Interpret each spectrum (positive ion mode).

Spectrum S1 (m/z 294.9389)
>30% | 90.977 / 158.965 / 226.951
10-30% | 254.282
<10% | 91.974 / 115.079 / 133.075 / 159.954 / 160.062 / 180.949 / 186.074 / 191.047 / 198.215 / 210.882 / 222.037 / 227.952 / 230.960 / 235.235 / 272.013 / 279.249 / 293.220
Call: Reads as salt cluster ion (C4O4F6Na3+). Observed at 14.4 min.

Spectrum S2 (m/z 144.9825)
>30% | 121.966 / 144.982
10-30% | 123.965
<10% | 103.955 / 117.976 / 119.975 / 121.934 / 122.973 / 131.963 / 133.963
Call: Likely inorganic or metal-containing ion. Observed at 14.4 min.

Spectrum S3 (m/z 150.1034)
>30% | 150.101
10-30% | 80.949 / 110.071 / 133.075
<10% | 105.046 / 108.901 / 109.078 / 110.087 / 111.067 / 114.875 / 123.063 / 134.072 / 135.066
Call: The ion is C8H12N3+. A better scan would help confirm this. Observed at 14.4 min.

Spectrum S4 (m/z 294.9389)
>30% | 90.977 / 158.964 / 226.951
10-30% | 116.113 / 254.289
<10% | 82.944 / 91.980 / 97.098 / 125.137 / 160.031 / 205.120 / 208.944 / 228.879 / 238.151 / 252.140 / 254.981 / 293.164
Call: Reads as salt cluster ion (C4O4F6Na3+). Observed at 14.4 min.

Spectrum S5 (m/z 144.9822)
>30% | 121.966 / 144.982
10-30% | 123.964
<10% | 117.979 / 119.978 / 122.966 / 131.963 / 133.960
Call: Likely inorganic or metal-containing ion. Observed at 14.4 min.

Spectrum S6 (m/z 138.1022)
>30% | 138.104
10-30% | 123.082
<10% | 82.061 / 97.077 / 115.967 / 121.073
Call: The ion is C7H12N3+. Observed at 14.4 min.

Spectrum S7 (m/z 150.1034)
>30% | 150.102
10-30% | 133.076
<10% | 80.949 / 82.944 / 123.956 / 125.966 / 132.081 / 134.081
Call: Best ion formula, uncertain: C8H12N3+. A better scan would help confirm this. Observed at 14.4 min.

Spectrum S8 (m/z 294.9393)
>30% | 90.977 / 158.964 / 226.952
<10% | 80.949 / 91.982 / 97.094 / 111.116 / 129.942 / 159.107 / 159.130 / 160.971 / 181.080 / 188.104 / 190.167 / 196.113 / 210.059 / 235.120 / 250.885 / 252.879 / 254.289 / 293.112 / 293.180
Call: Reads as salt cluster ion (C4O4F6Na3+). Observed at 14.4 min.

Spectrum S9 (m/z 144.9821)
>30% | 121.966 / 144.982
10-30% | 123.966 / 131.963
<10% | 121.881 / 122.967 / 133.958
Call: Likely inorganic or metal-containing ion. Observed at 14.4 min.

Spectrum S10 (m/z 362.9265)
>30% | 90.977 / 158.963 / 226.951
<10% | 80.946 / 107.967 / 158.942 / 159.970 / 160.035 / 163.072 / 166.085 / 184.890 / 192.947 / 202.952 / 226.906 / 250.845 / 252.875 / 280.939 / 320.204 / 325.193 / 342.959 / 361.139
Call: Likely inorganic or metal-containing ion. Observed at 14.4 min.

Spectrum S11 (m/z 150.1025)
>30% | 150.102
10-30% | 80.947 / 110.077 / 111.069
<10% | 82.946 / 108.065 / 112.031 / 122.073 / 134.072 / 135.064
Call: Best ion formula, uncertain: C8H12N3+. A better scan would help confirm this. Observed at 14.5 min.

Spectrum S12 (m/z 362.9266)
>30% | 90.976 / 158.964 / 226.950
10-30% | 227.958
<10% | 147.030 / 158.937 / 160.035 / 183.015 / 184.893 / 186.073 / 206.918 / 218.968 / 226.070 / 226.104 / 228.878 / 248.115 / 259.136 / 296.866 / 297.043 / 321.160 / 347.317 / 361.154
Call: Likely inorganic or metal-containing ion. Observed at 14.5 min.

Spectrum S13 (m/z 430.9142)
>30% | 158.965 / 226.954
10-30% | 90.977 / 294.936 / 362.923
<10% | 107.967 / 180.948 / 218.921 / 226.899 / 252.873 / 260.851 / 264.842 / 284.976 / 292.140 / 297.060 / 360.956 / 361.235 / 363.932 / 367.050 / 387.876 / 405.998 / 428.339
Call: Likely inorganic or metal-containing ion. Observed at 14.5 min.

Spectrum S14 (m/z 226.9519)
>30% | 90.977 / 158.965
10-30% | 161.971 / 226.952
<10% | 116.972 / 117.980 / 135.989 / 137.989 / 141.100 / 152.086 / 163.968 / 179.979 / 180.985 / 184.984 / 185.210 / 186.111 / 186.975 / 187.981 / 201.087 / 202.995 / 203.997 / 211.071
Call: Likely inorganic or metal-containing ion. Observed at 14.5 min.

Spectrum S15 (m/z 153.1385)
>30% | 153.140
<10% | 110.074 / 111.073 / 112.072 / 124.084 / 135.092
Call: Best ion formula, uncertain: C9H17N2+. Observed at 14.5 min.

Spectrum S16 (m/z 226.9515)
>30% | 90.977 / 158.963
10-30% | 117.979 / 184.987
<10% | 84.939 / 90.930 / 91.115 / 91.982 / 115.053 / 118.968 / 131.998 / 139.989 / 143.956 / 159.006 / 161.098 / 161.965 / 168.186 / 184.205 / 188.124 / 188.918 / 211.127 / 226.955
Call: Likely inorganic or metal-containing ion. Observed at 14.5 min.

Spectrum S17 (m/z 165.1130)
>30% | 124.087 [C6H10N3+] / 165.113 [precursor]
10-30% | 107.058 / 123.095 / 125.079 / 147.092 / 148.087 [C8H10N3+] / 149.082 [C7H9N4+]
<10% | 83.077 / 84.083 / 123.064 / 133.090 / 135.969 / 145.952 / 150.086 / 151.103
Call: The ion is C8H13N4+. A better scan would help confirm this. Observed at 14.5 min.

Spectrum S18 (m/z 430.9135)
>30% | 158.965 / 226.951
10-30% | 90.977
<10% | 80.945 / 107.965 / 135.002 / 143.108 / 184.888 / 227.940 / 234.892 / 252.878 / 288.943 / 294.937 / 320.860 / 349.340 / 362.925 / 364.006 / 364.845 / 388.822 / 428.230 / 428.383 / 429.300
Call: Likely inorganic or metal-containing ion. Observed at 14.5 min.

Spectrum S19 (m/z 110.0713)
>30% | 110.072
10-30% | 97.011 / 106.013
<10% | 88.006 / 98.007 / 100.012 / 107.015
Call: Ion C5H8N3+, likely [M+H]+ of C5H7N3; structure open. Observed at 14.5 min.

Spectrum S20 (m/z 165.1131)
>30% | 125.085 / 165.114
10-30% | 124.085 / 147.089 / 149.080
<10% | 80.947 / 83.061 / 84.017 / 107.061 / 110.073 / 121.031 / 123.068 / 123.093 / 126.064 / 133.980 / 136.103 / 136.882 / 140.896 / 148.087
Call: The ion is C8H13N4+. A better scan would help confirm this. Observed at 14.5 min.

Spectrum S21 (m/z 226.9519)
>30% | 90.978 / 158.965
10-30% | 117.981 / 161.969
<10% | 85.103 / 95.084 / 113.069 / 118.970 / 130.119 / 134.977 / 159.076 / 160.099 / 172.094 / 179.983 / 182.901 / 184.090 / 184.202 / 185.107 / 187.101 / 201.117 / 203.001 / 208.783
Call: Likely inorganic or metal-containing ion. Observed at 14.5 min.

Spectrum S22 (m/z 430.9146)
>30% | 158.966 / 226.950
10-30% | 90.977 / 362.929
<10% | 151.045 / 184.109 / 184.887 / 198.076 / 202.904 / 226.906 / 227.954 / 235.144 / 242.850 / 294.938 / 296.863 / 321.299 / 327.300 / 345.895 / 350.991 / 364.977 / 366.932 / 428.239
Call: Likely inorganic or metal-containing ion. Observed at 14.5 min.

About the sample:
Organism: Citrus sinensis
Mass spectrometer: maXis 4G
Preparation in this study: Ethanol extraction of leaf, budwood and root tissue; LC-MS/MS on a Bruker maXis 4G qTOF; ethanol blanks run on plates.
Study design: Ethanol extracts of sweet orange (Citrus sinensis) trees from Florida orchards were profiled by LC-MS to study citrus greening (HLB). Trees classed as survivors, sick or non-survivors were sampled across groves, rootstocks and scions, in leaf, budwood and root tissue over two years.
Sample: disease rating: 3.5; genotype: rootstock Swingle; health: Sick; strain: Hamlin scion; extract: ethanol; material: Leaf; setting: orchard grove
Dataset: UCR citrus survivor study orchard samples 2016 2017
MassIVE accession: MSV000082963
